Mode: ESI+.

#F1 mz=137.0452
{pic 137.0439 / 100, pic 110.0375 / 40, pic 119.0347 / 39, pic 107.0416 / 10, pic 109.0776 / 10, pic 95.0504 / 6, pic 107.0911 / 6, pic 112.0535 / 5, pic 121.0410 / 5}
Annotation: Likely formula C5H4N4O ([M+H]+, ion C5H5N4O+). Eluted at 20 s.

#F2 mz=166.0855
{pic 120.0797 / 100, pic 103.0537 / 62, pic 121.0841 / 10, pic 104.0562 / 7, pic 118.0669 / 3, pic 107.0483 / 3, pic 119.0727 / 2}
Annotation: Likely formula C9H11NO2 ([M+H]+, ion C9H12NO2+). A better scan would help confirm this. Eluted at 26 s.
Chance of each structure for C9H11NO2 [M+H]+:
  Phenylalanine, NC(Cc1ccccc1)C(=O)O: 0.44
  none of these: 0.56
Peak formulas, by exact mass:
  103.0537 C8H7+ (CH5NO2 lost)
  120.0797 C8H10N+ (CH2O2 lost)

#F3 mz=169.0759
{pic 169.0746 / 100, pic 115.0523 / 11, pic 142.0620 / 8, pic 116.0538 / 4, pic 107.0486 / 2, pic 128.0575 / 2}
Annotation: Composition C11H9N2+; not identified further. A better scan would help confirm this. Eluted at 155 s.

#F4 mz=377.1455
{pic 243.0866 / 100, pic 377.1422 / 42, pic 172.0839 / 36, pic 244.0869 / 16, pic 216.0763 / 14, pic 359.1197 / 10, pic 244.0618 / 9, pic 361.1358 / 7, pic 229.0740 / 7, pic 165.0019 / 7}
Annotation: [M+H]+ of C17H20N4O6, probably Riboflavin, Cc1cc2nc3c(=O)[nH]c(=O)nc-3n(CC(O)C(O)C(O)CO)c2cc1C. Likely class: Pteridines and derivatives. Eluted at 166 s.
Chance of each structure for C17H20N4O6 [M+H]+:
  Riboflavin, Cc1cc2nc3c(=O)[nH]c(=O)nc-3n(CC(O)C(O)C(O)CO)c2cc1C: 0.79
  Cc1cc2nc3[nH]c(=O)n(CC(O)C(O)C(O)CO)c(=O)c3nc2cc1C: 0.06
  Cc1cc2nc(-c3nnco3)c(=O)n(CC(O)C(O)C(O)CO)c2cc1C: 0.04
  none of these: 0.11
Peak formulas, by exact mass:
  216.0763 C11H10N3O2+ (C6H11NO4 lost)
  229.0740 C16H9N2+ (CH12N2O6 lost)
  244.0869 C16H10N3+ (CH11NO6 lost)
  377.1422 C17H21N4O6+ precursor

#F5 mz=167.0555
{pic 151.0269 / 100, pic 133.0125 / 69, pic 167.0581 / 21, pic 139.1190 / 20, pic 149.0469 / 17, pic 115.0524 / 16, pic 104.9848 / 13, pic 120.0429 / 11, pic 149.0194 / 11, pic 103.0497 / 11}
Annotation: Ion formula probably C5H11O6+. A better scan would help confirm this. Much of the strong signal is not assigned to this ion. Eluted at 189 s.

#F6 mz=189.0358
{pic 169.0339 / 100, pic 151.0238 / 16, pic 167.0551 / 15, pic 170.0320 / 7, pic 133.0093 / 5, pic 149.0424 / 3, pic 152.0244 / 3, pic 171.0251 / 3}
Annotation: Ion formula probably C5H10NaO6+. Another ion of the same compound would help confirm this. Much of the strong signal is not assigned to this ion. Eluted at 190 s.

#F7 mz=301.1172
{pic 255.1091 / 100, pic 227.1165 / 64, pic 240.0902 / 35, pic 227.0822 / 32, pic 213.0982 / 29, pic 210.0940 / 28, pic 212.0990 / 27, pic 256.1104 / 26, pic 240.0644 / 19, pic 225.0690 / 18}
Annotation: Likely formula C16H16N2O4 ([M+H]+, ion C16H17N2O4+). Eluted at 219 s.
Peak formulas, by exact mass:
  227.0822 C13H11N2O2+ (C3H6O2 lost)
  227.1165 C14H15N2O+ (C2H2O3 lost)
  240.0644 C14H10NO3+ (C2H7NO lost)
  255.1091 C15H15N2O2+ (CH2O2 lost)

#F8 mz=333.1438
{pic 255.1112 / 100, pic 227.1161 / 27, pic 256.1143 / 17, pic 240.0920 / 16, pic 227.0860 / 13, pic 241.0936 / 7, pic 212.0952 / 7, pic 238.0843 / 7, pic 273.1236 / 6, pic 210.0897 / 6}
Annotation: Likely formula C17H20N2O5 ([M+H]+, ion C17H21N2O5+). Eluted at 219 s.
Peak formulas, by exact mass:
  210.0897 C14H12NO+ (C3H9NO4 lost)
  227.1161 C14H15N2O+ (C3H6O4 lost)
  238.0843 C15H12NO2+ (C2H9NO3 lost)
  255.1112 C15H15N2O2+ (C2H6O3 lost)
  273.1236 C15H17N2O3+ (C2H4O2 lost)

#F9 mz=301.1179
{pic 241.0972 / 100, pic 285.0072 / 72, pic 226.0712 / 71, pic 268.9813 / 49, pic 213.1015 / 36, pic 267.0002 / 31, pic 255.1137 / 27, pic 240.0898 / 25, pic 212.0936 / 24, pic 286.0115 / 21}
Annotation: Likely formula C16H16N2O4 ([M+H]+, ion C16H17N2O4+). A better scan would help confirm this. Eluted at 221 s.
Peak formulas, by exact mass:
  213.1015 C13H13N2O+ (C3H4O3 lost)
  241.0972 C14H13N2O2+ (C2H4O2 lost)
  255.1137 C15H15N2O2+ (CH2O2 lost)

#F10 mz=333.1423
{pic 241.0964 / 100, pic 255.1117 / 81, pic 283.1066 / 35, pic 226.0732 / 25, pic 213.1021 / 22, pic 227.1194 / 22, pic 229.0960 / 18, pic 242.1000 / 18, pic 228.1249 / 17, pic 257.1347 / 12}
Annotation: Ion formula probably C17H21N2O5+. Another ion of the same compound would help confirm this. Eluted at 225 s.
Peak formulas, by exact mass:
  213.1021 C13H13N2O+ (C4H8O4 lost)
  229.0960 C13H13N2O2+ (C4H8O3 lost)
  241.0964 C14H13N2O2+ (C3H8O3 lost)
  255.1117 C15H15N2O2+ (C2H6O3 lost)
  283.1066 C16H15N2O3+ (CH6O2 lost)

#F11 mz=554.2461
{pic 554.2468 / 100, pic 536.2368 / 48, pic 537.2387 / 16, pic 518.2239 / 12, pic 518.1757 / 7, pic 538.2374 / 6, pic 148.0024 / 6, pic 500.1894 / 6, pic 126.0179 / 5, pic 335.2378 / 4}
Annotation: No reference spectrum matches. No confident formula. Mass differences fit H2O to 536.2368, 2 H2O to 518.2239. Eluted at 238 s.

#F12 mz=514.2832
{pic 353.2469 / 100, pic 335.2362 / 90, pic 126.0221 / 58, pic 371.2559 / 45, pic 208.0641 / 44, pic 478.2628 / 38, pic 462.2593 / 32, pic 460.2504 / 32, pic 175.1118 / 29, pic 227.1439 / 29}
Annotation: [M+H]+ of C26H43NO7S; best candidate, uncertain: 7-oxo-taurodeoxycholate, CC(CCC(=O)NCCS(=O)(=O)O)C1CCC2C3C(=O)CC4CC(O)CCC4(C)C3CC(O)C12C. Likely class: Steroids and steroid derivatives. Eluted at 242 s.
Chance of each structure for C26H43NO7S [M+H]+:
  7-oxo-taurodeoxycholate, CC(CCC(=O)NCCS(=O)(=O)O)C1CCC2C3C(=O)CC4CC(O)CCC4(C)C3CC(O)C12C: 0.66
  none of these: 0.34
Peak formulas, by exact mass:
  126.0221 C2H8NO3S+
  175.1118 C12H15O+
  208.0641 C7H14NO4S+
  371.2559 C24H35O3+ (C2H9NO4S lost)
  460.2504 C26H38NO4S+ (3 H2O lost)
  478.2628 C26H40NO5S+ (2 H2O lost)

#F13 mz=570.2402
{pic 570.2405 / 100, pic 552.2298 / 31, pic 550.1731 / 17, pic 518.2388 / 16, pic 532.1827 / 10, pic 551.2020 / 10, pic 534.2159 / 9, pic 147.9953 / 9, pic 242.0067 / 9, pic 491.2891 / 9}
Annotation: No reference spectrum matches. No confident formula. Mass differences fit H2O to 552.2298, 2 H2O to 534.2159. Eluted at 242 s.

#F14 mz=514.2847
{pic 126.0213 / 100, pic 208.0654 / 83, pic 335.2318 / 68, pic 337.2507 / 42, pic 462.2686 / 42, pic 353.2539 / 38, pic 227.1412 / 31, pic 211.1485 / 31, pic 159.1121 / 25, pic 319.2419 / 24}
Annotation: Ion formula probably C26H44NO7S+. Likely class: Steroids and steroid derivatives. Eluted at 245 s.
Peak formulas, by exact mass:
  126.0213 C2H8NO3S+
  227.1412 C16H19O+
  337.2507 C24H33O+ (C2H11NO6S lost)
  353.2539 C17H37O7+ (C9H7NS lost)

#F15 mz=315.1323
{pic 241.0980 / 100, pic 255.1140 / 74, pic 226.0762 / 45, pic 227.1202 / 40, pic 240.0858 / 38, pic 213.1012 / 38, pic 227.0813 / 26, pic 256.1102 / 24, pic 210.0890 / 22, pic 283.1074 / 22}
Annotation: Likely formula C17H18N2O4 ([M+H]+, ion C17H19N2O4+). Eluted at 249 s.
Peak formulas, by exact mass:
  210.0890 C14H12NO+ (C3H7NO3 lost)
  213.1012 C13H13N2O+ (C4H6O3 lost)
  227.0813 C13H11N2O2+ (C4H8O2 lost)
  241.0980 C14H13N2O2+ (C3H6O2 lost)
  255.1140 C15H15N2O2+ (C2H4O2 lost)
  283.1074 C16H15N2O3+ (CH4O lost)

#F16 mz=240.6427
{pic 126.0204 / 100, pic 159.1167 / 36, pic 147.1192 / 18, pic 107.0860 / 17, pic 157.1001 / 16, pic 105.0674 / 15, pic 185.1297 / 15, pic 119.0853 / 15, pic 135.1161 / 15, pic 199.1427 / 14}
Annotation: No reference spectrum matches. No confident formula. Eluted at 257 s.

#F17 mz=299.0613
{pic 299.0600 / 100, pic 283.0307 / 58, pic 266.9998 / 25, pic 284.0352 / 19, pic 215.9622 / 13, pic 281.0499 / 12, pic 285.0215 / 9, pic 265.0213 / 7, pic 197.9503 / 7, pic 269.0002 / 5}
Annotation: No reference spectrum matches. No confident formula. Mass differences fit H2O to 281.0499. Eluted at 281 s.

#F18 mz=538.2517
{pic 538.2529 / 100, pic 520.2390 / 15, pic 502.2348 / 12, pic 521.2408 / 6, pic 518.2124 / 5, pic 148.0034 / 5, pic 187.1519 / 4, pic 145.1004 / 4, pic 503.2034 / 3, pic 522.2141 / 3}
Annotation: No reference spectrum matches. No confident formula. Mass differences fit H2O to 520.2390. Eluted at 289 s.

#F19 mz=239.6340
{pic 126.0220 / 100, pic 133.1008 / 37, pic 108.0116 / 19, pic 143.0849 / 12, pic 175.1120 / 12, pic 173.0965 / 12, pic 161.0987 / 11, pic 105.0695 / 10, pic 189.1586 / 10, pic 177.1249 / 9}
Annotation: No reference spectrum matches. No confident formula. Eluted at 291 s.

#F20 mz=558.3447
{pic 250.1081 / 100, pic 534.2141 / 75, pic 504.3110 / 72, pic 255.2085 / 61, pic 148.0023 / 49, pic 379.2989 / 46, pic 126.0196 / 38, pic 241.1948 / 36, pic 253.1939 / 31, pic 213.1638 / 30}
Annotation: Likely formula C29H51NO7S ([M+H]+, ion C29H52NO7S+). Likely class: Steroids and steroid derivatives. A better scan would help confirm this. Eluted at 292 s.
Chance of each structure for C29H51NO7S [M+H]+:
  CC(CCCC(C)C1CCC2C3C(O)CC4CC(O)CCC4(C)C3CC(O)C12C)C(=O)NCCS(=O)(=O)O: 0.09
  CC(CCCC(C)C1C(O)CC2C3C(O)CC4CC(O)CCC4(C)C3CCC21C)C(=O)NCCS(=O)(=O)O (in silico): 0.05
  none of these: 0.86
Peak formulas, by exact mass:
  126.0196 C5H4NO3+
  213.1638 C16H21+
  241.1948 C18H25+
  253.1939 C19H25+
  255.2085 C19H27+
  504.3110 C29H46NO4S+ (3 H2O lost)

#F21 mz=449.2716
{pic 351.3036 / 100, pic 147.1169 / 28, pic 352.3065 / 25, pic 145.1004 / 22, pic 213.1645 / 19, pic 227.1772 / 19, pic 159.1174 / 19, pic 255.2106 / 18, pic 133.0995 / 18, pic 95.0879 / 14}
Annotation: Ion formula probably C26H41O4S+. Eluted at 309 s.
Peak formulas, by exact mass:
  133.0995 C10H13+
  145.1004 C11H13+
  147.1169 C11H15+
  159.1174 C12H15+
  227.1772 C17H23+
  351.3036 C26H39+ (H2O4S lost)

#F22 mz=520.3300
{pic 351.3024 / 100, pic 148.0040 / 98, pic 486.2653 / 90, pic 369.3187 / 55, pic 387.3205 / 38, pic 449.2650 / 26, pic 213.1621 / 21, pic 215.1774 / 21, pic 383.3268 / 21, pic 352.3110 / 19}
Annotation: Ion formula probably C26H50NO7S+. A better scan would help confirm this. Eluted at 312 s.
Peak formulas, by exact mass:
  213.1621 C16H21+
  215.1774 C16H23+
  369.3187 C23H45OS+ (C3H5NO6 lost)

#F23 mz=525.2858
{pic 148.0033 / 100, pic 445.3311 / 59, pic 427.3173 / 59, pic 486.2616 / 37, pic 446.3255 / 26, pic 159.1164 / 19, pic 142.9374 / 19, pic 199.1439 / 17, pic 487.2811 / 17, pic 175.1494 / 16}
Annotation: Composition C26H46NaO7S+; not identified further. A better scan would help confirm this. Eluted at 316 s.

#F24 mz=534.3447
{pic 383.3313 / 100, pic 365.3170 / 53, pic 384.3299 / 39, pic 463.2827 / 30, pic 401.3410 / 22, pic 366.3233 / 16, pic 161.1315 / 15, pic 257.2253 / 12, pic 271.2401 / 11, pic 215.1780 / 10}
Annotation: Ion formula probably C27H52NO7S+. Eluted at 325 s.
Peak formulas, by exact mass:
  161.1315 C12H17+
  215.1780 C16H23+
  257.2253 C19H29+
  271.2401 C20H31+
  383.3313 C24H47OS+ (C3H5NO6 lost)
  384.3299 C23H46NOS+ (C4H6O6 lost)
  401.3410 C24H49O2S+ (C3H3NO5 lost)
  463.2827 C27H43O4S+ (H9NO3 lost)

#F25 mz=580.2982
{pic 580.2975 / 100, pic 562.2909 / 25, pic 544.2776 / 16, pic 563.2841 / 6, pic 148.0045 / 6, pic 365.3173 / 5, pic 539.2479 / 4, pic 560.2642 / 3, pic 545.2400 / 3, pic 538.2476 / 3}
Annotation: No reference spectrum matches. No confident formula. Mass differences fit H2O to 562.2909, 2 H2O to 544.2776, C3H6 to 538.2476. Eluted at 327 s.

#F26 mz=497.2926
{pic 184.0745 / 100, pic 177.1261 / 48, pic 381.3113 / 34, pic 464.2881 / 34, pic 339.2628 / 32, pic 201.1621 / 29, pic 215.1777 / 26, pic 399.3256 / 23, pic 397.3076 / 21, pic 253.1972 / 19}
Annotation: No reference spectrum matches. No confident formula. Eluted at 335 s.

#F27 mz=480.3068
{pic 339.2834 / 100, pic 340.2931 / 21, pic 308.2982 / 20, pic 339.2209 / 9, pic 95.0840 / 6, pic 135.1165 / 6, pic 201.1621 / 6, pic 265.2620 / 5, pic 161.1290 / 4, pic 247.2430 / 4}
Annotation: Composition C23H47NO7P+; not identified further. Eluted at 362 s.

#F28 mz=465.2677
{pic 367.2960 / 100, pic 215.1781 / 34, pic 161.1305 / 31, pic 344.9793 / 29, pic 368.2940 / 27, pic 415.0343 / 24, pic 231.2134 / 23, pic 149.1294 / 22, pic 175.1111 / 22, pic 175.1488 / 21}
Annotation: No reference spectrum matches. No confident formula. Eluted at 364 s.

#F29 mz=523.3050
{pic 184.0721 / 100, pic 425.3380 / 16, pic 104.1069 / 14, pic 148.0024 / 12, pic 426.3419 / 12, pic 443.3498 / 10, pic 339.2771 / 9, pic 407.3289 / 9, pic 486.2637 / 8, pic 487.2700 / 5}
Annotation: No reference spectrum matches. No confident formula. Mass differences fit SO3 to 443.3498. By mass alone: 104.1069 C5H14NO+. Eluted at 369 s.

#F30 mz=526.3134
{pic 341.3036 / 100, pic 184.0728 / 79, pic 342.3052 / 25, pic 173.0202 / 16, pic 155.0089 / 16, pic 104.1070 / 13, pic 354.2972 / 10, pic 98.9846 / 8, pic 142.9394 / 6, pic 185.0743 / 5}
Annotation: Tentatively the lipid LPS 18:0 (C24H48NO9P, [M+H]+). Eluted at 393 s.
Peak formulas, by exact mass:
  98.9846 H4O4P+
  104.1070 C5H14NO+
  155.0089 C3H8O5P+
  173.0202 C3H10O6P+
  184.0728 C5H15NO4P+
  341.3036 C21H41O3+ (C3H8NO6P lost)
  354.2972 C21H40NO3+ (C3H9O6P lost)

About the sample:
Source given for the study: animalia
Mass spectrometer: maXis
Preparation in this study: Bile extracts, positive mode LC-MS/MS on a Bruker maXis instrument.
Method: positive mode LC-MS/MS, maXis
Material: bile
Study: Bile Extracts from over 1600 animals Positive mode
